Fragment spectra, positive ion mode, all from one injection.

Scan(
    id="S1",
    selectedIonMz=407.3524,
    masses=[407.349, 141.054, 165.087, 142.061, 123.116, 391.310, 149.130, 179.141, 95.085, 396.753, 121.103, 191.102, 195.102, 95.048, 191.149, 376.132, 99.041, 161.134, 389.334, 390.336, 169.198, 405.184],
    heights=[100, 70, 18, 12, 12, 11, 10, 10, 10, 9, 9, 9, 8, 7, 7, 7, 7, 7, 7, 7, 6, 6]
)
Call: Fragments with one fitting formula: 142.061 C5H8N3O2+, 141.054 C7H9O3+, 123.116 C9H15+, 95.085 C7H11+. Formula: undetermined. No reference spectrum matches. RT = 719 s

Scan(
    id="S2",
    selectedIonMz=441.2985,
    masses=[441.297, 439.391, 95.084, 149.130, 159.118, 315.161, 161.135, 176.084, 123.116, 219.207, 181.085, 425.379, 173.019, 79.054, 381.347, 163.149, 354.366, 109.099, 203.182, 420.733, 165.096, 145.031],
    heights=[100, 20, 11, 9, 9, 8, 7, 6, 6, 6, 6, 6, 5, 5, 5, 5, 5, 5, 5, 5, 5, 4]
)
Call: Best ion formula, uncertain: C26H42NaO4+. This scan alone may not settle the call. RT = 717 s

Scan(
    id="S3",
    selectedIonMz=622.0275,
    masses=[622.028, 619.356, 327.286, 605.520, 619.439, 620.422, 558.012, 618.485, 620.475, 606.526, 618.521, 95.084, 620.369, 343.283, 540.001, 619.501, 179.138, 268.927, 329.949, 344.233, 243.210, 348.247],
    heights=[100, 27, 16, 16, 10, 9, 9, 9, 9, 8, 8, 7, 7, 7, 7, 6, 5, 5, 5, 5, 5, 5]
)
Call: Mass differences fit CH2O2 + H2O to 558.012. Formula: undetermined. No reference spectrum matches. RT = 722 s

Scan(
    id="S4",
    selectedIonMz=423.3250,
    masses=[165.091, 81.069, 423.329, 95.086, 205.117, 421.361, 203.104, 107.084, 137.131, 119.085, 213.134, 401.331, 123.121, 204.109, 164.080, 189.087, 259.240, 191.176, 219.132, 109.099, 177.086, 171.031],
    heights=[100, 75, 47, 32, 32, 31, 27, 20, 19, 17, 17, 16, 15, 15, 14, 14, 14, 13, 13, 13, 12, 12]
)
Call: The ion is C29H43O2+. Some main peaks are unassigned, so the spectrum may be mixed. RT = 716 s

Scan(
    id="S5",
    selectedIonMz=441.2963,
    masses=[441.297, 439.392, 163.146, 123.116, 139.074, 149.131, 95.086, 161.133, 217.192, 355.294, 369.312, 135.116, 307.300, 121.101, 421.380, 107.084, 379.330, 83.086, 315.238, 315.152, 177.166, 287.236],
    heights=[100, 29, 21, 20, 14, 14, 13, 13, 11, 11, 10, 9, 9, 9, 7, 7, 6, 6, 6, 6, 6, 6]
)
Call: Best ion formula, uncertain: C26H42NaO4+. RT = 722 s

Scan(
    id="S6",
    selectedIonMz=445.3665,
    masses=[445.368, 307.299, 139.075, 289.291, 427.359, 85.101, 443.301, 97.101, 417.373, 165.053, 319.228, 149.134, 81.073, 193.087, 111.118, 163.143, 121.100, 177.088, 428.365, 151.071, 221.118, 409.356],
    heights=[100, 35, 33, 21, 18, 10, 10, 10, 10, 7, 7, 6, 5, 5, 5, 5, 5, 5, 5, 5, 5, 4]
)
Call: The ion is C29H49O3+. This scan alone may not settle the call. RT = 722 s

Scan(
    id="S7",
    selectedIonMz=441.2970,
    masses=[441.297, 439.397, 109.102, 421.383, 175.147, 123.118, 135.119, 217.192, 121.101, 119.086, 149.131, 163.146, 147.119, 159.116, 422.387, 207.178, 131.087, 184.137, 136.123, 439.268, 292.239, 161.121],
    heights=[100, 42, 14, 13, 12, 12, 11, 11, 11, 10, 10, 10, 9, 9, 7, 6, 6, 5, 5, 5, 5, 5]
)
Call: Best ion formula, uncertain: C26H42NaO4+. RT = 720 s

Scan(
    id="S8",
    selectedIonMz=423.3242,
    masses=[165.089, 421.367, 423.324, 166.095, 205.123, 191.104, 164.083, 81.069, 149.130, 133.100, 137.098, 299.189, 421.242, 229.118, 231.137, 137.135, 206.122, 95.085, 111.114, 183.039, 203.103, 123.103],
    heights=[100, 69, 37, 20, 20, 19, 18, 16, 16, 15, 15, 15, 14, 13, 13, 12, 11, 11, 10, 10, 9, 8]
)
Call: Best ion formula, uncertain: C29H43O2+. This scan alone may not settle the call. Some main peaks are unassigned, so the spectrum may be mixed. RT = 718 s

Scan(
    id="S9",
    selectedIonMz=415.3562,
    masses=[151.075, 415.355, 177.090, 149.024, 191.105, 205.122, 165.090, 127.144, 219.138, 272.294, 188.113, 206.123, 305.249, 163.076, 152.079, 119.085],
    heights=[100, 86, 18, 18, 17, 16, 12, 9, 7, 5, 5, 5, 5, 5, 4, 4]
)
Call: Ion C28H47O2+, likely [M+H]+ of C28H46O2; structure open. This scan alone may not settle the call. RT = 724 s.
Peaks: 205.122: C13H17O2+; 191.105: C12H15O2+; 177.090: C11H13O2+; 165.090: C10H13O2+; 151.075: C9H11O2+; 119.085: C9H11+
Chance of each structure for C28H46O2 [M+H]+: CC(=CCCC(C)CCCC1(C)CCc2cc(O)c(C)c(C)c2O1)CCCC(C)C (10%); CC(C)=CCCC(C)CCCC(C)CCCC1(C)CCc2cc(O)c(C)c(C)c2O1 (9%); CC(=CCCC(C)CCCC1(C)CCc2c(C)c(O)cc(C)c2O1)CCCC(C)C (7%); CC(=CCCC1(C)CCc2cc(O)c(C)c(C)c2O1)CCCC(C)CCCC(C)C (6%); CC(C)=CCCC(C)CCCC(C)CCCC1(C)CCc2c(C)c(O)cc(C)c2O1 (5%); none of these (63%)

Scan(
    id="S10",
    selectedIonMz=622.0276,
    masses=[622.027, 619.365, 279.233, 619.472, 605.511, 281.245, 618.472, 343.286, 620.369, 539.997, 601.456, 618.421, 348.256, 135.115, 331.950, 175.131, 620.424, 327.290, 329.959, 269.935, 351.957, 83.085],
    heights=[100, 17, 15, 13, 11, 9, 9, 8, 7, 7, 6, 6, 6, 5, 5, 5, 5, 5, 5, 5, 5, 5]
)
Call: Fragments with one fitting formula: 83.085 C6H11+. Formula: undetermined. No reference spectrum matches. RT = 721 s

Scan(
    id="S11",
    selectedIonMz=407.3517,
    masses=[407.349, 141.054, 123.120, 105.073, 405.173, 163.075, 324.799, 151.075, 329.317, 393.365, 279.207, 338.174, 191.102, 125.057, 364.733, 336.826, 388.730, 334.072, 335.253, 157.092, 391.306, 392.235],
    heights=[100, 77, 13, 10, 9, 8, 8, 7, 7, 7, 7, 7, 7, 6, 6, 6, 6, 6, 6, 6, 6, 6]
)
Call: Fragments with one fitting formula: 151.075 C9H11O2+, 141.054 C7H9O3+. Formula: undetermined. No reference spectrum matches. RT = 721 s

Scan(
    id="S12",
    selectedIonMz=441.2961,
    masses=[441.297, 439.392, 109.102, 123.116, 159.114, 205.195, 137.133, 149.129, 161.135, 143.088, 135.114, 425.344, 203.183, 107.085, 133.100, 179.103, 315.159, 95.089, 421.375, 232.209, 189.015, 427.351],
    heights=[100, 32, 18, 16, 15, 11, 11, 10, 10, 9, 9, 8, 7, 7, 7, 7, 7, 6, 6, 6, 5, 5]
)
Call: Best ion formula, uncertain: C26H42NaO4+. RT = 719 s

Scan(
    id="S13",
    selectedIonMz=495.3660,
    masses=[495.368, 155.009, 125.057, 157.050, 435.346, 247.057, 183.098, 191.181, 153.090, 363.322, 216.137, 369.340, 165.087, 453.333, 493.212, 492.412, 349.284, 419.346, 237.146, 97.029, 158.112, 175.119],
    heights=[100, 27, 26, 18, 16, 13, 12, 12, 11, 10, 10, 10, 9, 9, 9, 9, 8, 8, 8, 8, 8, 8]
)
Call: Mass differences fit C5H8O4 to 363.322. Fragments with one fitting formula: 157.050 C8H5N4+. Formula: undetermined. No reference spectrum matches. RT = 721 s

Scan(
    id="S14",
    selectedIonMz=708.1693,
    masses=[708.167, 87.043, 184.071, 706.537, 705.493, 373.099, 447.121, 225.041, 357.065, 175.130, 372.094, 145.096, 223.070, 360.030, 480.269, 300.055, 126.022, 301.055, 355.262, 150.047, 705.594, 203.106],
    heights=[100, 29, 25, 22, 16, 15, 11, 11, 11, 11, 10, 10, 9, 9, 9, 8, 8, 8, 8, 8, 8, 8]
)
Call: Fragments with one fitting formula: 145.096 C6H13N2O2+, 87.043 C4H7O2+. Formula: undetermined. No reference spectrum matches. RT = 713 s

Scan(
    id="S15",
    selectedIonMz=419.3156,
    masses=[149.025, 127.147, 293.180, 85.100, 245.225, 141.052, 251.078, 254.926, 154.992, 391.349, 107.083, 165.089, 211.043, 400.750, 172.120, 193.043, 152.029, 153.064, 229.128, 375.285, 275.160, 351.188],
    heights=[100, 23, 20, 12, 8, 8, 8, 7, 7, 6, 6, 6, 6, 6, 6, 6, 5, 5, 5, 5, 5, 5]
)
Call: Best ion formula, uncertain: C26H43O4+. RT = 719 s

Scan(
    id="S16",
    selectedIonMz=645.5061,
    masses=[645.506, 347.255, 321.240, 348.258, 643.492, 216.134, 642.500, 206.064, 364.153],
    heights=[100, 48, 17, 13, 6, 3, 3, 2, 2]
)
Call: Best ion formula, uncertain: C38H70NaO6+. RT = 708 s.
Peaks: 645.506: C38H70NaO6+ precursor; 321.240: C20H33O3+
Chance of each structure for C38H70O6 [M+Na]+: CCCCCCCCC1OC1CCCCCCCC(=O)OCCOC(=O)CCCCCCCC1OC1CCCCCCCC (16%); CCCCCCC(O)CC=CCCCCCCCC(=O)OCCOC(=O)CCCCCCCC=CCC(O)CCCCCC (14%); none of these (70%)

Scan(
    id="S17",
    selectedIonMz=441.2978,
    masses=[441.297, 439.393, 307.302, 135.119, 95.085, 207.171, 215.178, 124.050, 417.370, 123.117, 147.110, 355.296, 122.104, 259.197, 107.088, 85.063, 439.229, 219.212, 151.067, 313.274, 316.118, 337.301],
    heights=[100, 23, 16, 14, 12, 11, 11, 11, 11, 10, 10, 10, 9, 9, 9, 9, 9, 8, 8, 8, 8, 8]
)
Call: Best ion formula, uncertain: C28H41O4+. This scan alone may not settle the call. RT = 725 s

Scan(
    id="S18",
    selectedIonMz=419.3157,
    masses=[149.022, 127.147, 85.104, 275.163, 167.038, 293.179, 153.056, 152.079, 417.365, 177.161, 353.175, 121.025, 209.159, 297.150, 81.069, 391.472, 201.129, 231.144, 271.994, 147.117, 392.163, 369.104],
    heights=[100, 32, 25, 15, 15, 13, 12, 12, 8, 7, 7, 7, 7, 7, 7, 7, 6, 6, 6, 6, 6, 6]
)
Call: Best ion formula, uncertain: C26H43O4+. Class: Benzene and substituted derivatives. RT = 721 s.
Peaks: 275.163: C17H23O3+; 149.022: C8H5O3+; 127.147: C9H19+; 81.069: C6H9+

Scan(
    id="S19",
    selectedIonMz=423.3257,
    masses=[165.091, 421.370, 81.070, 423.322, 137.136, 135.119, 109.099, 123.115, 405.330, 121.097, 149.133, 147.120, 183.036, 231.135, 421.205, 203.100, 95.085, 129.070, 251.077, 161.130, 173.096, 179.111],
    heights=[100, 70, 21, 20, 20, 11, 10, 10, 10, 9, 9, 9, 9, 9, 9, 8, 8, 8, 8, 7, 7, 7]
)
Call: Best ion formula, uncertain: C29H43O2+. RT = 719 s

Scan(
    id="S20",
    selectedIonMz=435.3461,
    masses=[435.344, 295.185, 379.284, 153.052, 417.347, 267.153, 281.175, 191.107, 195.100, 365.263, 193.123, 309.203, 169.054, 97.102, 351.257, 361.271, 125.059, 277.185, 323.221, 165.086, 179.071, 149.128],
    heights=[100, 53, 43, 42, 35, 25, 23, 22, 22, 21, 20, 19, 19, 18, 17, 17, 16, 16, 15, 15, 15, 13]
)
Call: The ion is C27H47O4+. This scan alone may not settle the call. RT = 710 s

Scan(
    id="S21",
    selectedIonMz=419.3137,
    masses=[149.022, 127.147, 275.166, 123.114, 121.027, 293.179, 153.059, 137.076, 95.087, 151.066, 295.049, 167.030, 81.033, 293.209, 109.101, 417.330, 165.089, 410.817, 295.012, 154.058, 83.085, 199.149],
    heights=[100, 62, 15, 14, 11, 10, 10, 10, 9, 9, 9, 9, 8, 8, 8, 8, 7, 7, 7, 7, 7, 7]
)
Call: Ion C26H43O4+, likely [M+H]+ of C26H42O4; structure open. Class: Benzene and substituted derivatives. RT = 720 s.
Peaks: 293.209: C18H29O3+; 165.089: C10H13O2+; 149.022: C8H5O3+; 127.147: C9H19+; 121.027: C7H5O2+; 109.101: C8H13+; 83.085: C6H11+; 81.033: C5H5O+

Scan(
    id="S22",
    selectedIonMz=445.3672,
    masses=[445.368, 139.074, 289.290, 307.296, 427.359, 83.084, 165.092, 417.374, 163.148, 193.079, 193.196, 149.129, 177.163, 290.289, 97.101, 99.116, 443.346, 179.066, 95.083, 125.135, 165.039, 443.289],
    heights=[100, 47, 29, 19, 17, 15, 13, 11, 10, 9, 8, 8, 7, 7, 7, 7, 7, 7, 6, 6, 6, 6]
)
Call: Best ion formula, uncertain: C29H49O3+. RT = 723 s

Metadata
Organism or sample type: Mus musculus
Mass spectrometer: maXis
Sample metadata: material: feces; treatment: poly I:C, no Streptococcus
Project: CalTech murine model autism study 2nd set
